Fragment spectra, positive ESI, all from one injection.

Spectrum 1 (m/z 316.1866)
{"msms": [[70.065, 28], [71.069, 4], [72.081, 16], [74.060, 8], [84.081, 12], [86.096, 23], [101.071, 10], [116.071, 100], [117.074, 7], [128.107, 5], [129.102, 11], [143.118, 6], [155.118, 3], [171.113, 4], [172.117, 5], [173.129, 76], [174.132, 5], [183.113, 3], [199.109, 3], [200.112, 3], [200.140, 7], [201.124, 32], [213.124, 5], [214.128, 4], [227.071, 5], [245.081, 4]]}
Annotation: [M+H]+ of C14H25N3O5; a weak lead is Thr-Val-Pro, CC(C)C(NC(=O)C(N)C(C)O)C(=O)N1CCCC1C(=O)O or something close to it. Confidence 0.51. tR 36 s.
Peak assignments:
70.065 = C4H8N+
72.081 = C4H10N+
74.060 = C3H8NO+
84.081 = C5H10N+
86.096 = C5H12N+
101.071 = C4H9N2O+
116.071 = C5H10NO2+
128.107 = C7H14NO+
129.102 = C6H13N2O+
143.118 = C7H15N2O+
171.113 = C8H15N2O2+
173.129 = C8H17N2O2+
200.140 = C9H18N3O2+
201.124 = C9H17N2O3+
213.124 = C10H17N2O3+
Structure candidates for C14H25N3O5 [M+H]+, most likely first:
Thr-Val-Pro, CC(C)C(NC(=O)C(N)C(C)O)C(=O)N1CCCC1C(=O)O: 24%
Val-Thr-Pro, CC(C)C(N)C(=O)NC(C(=O)N1CCCC1C(=O)O)C(C)O: 9%
something else: 67%

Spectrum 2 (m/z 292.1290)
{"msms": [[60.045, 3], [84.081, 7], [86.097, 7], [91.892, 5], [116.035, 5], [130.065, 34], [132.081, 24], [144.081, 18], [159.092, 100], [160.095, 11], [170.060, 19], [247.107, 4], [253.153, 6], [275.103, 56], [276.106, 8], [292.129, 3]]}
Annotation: Likely Trp-Ser, NC(Cc1c[nH]c2ccccc12)C(=O)NC(CO)C(=O)O or a close isomer (C14H17N3O4, [M+H]+). Class: Carboxylic acids and derivatives. Confidence 0.74. tR 42 s.
Peak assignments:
84.081 = C5H10N+
86.097 = C5H12N+
116.035 = C4H6NO3+
130.065 = C9H8N+
132.081 = C9H10N+
144.081 = C10H10N+
159.092 = C10H11N2+
170.060 = C11H8NO+
247.107 = C13H15N2O3+ (loss of CH3NO)
275.103 = C14H15N2O4+ (loss of NH3)
292.129 = C14H18N3O4+ (precursor)
Structure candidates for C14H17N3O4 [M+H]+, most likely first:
Trp-Ser, NC(Cc1c[nH]c2ccccc12)C(=O)NC(CO)C(=O)O: 74%
something else: 26%

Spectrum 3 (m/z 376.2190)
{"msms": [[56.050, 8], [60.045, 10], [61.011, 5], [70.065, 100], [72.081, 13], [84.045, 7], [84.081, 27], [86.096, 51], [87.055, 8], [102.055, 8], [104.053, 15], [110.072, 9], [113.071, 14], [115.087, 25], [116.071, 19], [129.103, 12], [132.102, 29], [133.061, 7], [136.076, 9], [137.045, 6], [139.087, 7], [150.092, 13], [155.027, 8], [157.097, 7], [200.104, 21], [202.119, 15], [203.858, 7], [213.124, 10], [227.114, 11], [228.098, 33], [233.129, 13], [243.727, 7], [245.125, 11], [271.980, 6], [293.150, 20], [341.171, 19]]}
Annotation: Ion formula probably C15H30N5O6+. Confidence 0.53. tR 44 s.
Peak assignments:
56.050 = C3H6N+
60.045 = C2H6NO+
70.065 = C4H8N+
72.081 = C4H10N+
84.045 = C4H6NO+
84.081 = C5H10N+
86.096 = C5H12N+
87.055 = C3H7N2O+
102.055 = C4H8NO2+
110.072 = C5H8N3+
113.071 = C5H9N2O+
115.087 = C5H11N2O+
116.071 = C5H10NO2+
129.103 = C6H13N2O+
132.102 = C6H14NO2+
133.061 = C4H9N2O3+
136.076 = C8H10NO+
139.087 = C7H11N2O+
150.092 = C9H12NO+
157.097 = C7H13N2O2+
200.104 = C8H14N3O3+
202.119 = C8H16N3O3+
213.124 = C10H17N2O3+
227.114 = C9H15N4O3+
228.098 = C9H14N3O4+
233.129 = C13H17N2O2+
245.125 = C9H17N4O4+

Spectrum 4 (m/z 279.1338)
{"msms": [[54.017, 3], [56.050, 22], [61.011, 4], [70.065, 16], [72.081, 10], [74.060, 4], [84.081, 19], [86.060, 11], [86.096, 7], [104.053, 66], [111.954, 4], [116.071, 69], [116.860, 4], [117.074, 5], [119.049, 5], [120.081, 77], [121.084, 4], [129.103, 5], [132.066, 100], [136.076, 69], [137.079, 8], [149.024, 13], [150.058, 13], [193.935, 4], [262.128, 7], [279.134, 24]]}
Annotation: [M+H]+ of C14H18N2O4; a weak lead is NC(Cc1ccccc1)C(=O)N1CC(O)CC1C(=O)O or something close to it. Class: Carboxylic acids and derivatives. Confidence 0.58. tR 49 s.
Peak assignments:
56.050 = C3H6N+
70.065 = C4H8N+
72.081 = C4H10N+
84.081 = C5H10N+
86.060 = C4H8NO+
86.096 = C5H12N+
116.071 = C5H10NO2+
119.049 = C8H7O+
120.081 = C8H10N+
129.103 = C6H13N2O+
132.066 = C5H10NO3+
136.076 = C8H10NO+
149.024 = C8H5O3+
279.134 = C14H19N2O4+ (precursor)
Structure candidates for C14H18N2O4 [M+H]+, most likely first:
NC(Cc1ccccc1)C(=O)N1CC(O)CC1C(=O)O: 58%
something else: 42%

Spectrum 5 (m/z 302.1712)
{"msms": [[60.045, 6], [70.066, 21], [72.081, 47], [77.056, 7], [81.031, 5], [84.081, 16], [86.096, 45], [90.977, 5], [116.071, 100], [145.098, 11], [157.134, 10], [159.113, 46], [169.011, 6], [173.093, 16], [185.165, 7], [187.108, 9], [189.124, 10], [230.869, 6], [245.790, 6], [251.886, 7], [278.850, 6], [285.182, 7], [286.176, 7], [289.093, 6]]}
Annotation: [M+H]+ of C13H23N3O5; a weak lead is Ser-Val-Pro, CC(C)C(NC(=O)C(N)CO)C(=O)N1CCCC1C(=O)O or something close to it. Class: Carboxylic acids and derivatives. Confidence 0.62. tR 61 s.
Peak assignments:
60.045 = C2H6NO+
70.066 = C4H8N+
72.081 = C4H10N+
84.081 = C5H10N+
86.096 = C5H12N+
116.071 = C5H10NO2+
145.098 = C6H13N2O2+
157.134 = C8H17N2O+
159.113 = C7H15N2O2+
173.093 = C7H13N2O3+
185.165 = C10H21N2O+
187.108 = C8H15N2O3+
189.124 = C8H17N2O3+
Structure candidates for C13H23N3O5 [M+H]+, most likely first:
Ser-Val-Pro, CC(C)C(NC(=O)C(N)CO)C(=O)N1CCCC1C(=O)O: 62%
something else: 38%

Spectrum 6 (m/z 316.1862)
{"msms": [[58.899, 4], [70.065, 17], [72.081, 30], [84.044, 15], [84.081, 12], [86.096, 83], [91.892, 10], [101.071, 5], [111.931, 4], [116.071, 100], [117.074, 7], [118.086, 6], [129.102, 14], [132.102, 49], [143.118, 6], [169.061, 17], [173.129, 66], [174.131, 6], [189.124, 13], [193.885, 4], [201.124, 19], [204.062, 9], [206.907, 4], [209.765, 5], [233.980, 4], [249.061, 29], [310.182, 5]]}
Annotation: C14H26N3O5+; most likely C14H25N3O5 as [M+H]+. No structure assigned. A better scan would help confirm this. Confidence 0.75. tR 67 s.
Peak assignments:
70.065 = C4H8N+
72.081 = C4H10N+
84.044 = C4H6NO+
84.081 = C5H10N+
86.096 = C5H12N+
101.071 = C4H9N2O+
116.071 = C5H10NO2+
118.086 = C5H12NO2+
129.102 = C6H13N2O+
132.102 = C6H14NO2+
143.118 = C7H15N2O+
169.061 = C7H9N2O3+
173.129 = C8H17N2O2+
189.124 = C8H17N2O3+
201.124 = C9H17N2O3+
204.062 = C6H10N3O5+

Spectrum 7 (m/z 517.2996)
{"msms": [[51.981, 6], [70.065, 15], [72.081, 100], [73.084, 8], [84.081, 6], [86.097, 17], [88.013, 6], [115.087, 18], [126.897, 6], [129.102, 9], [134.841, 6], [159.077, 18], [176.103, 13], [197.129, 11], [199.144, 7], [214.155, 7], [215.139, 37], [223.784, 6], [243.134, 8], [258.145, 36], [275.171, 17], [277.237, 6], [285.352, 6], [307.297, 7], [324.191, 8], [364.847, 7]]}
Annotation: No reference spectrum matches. No confident formula. Fragments with one fitting formula: 159.077 C6H11N2O3+, 129.102 C6H13N2O+, 115.087 C5H11N2O+, 86.097 C5H12N+, 84.081 C5H10N+, 72.081 C4H10N+, 70.065 C4H8N+. tR 70 s.

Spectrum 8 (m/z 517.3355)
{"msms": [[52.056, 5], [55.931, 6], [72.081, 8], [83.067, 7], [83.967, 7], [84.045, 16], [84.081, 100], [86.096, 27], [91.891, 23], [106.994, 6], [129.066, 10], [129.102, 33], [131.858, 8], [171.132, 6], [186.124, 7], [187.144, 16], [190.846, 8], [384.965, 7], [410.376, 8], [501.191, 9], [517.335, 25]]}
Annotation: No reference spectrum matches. No confident formula. Fragments with one fitting formula: 129.102 C6H13N2O+, 129.066 C5H9N2O2+, 86.096 C5H12N+, 84.081 C5H10N+, 84.045 C4H6NO+, 72.081 C4H10N+. tR 76 s.

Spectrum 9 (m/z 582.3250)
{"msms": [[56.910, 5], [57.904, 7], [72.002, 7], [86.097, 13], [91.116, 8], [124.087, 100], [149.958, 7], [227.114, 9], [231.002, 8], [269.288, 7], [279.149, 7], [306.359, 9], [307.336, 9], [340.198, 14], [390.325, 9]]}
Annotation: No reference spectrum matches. No confident formula. Fragments with one fitting formula: 124.087 C6H10N3+, 86.097 C5H12N+. tR 110 s.

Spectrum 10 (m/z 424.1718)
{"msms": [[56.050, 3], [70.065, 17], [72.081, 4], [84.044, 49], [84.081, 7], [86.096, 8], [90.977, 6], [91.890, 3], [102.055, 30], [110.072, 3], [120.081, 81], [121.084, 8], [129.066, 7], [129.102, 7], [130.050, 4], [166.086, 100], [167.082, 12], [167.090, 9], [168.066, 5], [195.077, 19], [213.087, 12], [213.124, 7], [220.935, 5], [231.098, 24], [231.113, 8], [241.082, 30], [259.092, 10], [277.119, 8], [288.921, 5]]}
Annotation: [M+H]+ of C19H25N3O8; a weak lead is Glu-Glu-Phe, NC(CCC(=O)O)C(=O)NC(CCC(=O)O)C(=O)NC(Cc1ccccc1)C(=O)O or something close to it. Confidence 0.66. tR 120 s.
Peak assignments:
70.065 = C4H8N+
84.044 = C4H6NO+
84.081 = C5H10N+
86.096 = C5H12N+
102.055 = C4H8NO2+
120.081 = C8H10N+
129.066 = C5H9N2O2+
129.102 = C6H13N2O+
166.086 = C9H12NO2+
167.082 = C8H11N2O2+
168.066 = C8H10NO3+
195.077 = C9H11N2O3+
213.087 = C9H13N2O4+
213.124 = C10H17N2O3+
231.098 = C9H15N2O5+
231.113 = C13H15N2O2+
241.082 = C10H13N2O5+
259.092 = C10H15N2O6+
277.119 = C14H17N2O4+
Structure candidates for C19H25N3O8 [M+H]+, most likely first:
Glu-Glu-Phe, NC(CCC(=O)O)C(=O)NC(CCC(=O)O)C(=O)NC(Cc1ccccc1)C(=O)O: 66%
something else: 34%

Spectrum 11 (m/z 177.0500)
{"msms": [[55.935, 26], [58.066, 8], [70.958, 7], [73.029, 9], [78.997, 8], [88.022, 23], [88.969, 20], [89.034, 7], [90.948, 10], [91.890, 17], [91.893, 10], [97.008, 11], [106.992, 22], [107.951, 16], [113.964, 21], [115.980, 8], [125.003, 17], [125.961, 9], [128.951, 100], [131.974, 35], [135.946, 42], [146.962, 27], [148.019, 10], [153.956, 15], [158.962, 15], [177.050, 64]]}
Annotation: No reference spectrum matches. No confident formula. Fragments with one fitting formula: 73.029 C3H5O2+. tR 130 s.

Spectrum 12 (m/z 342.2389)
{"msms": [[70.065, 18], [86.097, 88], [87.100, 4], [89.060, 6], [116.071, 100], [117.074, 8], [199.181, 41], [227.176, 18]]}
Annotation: [M+H]+ of C17H31N3O4; a weak lead is Ile-Ile-Pro, CCC(C)C(N)C(=O)NC(C(=O)N1CCCC1C(=O)O)C(C)CC or something close to it. Class: Carboxylic acids and derivatives. Confidence 0.52. tR 149 s.
Peak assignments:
70.065 = C4H8N+
86.097 = C5H12N+
116.071 = C5H10NO2+
199.181 = C11H23N2O+
227.176 = C12H23N2O2+
Structure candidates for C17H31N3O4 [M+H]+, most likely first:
Ile-Ile-Pro, CCC(C)C(N)C(=O)NC(C(=O)N1CCCC1C(=O)O)C(C)CC: 25%
Ile-Leu-Pro, CCC(C)C(N)C(=O)NC(CC(C)C)C(=O)N1CCCC1C(=O)O: 8%
Leu-Ile-Pro, CCC(C)C(NC(=O)C(N)CC(C)C)C(=O)N1CCCC1C(=O)O: 5%
Leu-Leu-Pro, CC(C)CC(N)C(=O)NC(CC(C)C)C(=O)N1CCCC1C(=O)O: 5%
something else: 57%

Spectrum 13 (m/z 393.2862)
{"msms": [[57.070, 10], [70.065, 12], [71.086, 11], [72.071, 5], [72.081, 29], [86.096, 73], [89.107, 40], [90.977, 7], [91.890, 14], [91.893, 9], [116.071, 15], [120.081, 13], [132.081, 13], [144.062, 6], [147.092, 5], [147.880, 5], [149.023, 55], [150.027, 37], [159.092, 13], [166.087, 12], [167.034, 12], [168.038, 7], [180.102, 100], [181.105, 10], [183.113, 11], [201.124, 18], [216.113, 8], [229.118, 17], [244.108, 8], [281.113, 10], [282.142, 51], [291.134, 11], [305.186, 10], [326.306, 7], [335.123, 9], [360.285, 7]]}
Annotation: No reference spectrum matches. No confident formula. Fragments with one fitting formula: 166.087 C9H12NO2+, 159.092 C10H11N2+, 147.092 C9H11N2+, 132.081 C9H10N+, 120.081 C8H10N+, 116.071 C5H10NO2+, 89.107 C4H13N2+, 86.096 C5H12N+, 72.081 C4H10N+, 71.086 C5H11+, 70.065 C4H8N+, 57.070 C4H9+. tR 161 s.

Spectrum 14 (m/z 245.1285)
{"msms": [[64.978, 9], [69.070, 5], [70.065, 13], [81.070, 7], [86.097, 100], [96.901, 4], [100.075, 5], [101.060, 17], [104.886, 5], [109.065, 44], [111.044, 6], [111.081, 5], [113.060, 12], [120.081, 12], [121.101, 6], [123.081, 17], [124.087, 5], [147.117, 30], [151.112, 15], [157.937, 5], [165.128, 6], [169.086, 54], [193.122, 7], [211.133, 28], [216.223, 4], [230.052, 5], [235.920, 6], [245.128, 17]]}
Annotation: C14H17N2O2+; most likely C14H16N2O2 as [M+H]+. No structure assigned. Confidence 0.84. tR 169 s.
Peak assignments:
69.070 = C5H9+
70.065 = C4H8N+
81.070 = C6H9+
86.097 = C5H12N+
100.075 = C5H10NO+
101.060 = C5H9O2+
109.065 = C7H9O+
111.044 = C6H7O2+
111.081 = C7H11O+
113.060 = C6H9O2+
120.081 = C8H10N+
121.101 = C9H13+
123.081 = C8H11O+
147.117 = C11H15+ (loss of C3H2N2O2)
151.112 = C10H15O+ (loss of C4H2N2O)
245.128 = C14H17N2O2+ (precursor)

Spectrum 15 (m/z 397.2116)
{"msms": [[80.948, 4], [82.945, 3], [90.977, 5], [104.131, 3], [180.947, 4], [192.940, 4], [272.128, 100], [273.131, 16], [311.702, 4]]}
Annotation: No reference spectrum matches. Tentative formulas, best first: C23H29N2O4+ 0.17. tR 223 s.

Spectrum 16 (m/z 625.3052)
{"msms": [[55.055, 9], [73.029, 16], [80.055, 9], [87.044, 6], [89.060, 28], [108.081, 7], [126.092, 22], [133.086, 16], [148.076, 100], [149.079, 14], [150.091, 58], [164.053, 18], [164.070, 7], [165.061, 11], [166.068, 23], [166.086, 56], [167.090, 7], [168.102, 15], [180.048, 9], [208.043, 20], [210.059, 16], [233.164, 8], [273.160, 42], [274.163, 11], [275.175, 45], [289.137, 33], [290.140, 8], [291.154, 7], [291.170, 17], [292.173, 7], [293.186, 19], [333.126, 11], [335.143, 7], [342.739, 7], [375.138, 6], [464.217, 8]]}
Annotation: C33H45N4O6S+; most likely C33H44N4O6S as [M+H]+. No structure assigned. Confidence 0.74. tR 241 s.
Peak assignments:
55.055 = C4H7+
73.029 = C3H5O2+
87.044 = C4H7O2+
108.081 = C7H10N+
126.092 = C7H12NO+
148.076 = C9H10NO+
150.091 = C9H12NO+
164.053 = C9H10NS+
166.068 = C9H12NS+
166.086 = C9H12NO2+
168.102 = C9H14NO2+
180.048 = C9H10NOS+
208.043 = C10H10NO2S+
210.059 = C10H12NO2S+
233.164 = C14H21N2O+
273.160 = C16H21N2O2+
275.175 = C16H23N2O2+
289.137 = C16H21N2OS+
291.154 = C16H23N2OS+
291.170 = C16H23N2O3+
293.186 = C16H25N2O3+
375.138 = C19H23N2O4S+

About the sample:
Sample origin: Homo sapiens
Mass spectrometer: Q Exactive
Study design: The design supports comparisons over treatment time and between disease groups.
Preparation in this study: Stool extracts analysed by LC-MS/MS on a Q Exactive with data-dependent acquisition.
Run details: material: feces; time: week 0; clinical group: ulcerative colitis
Title: Untargeted Metabolomics Samples UCSD
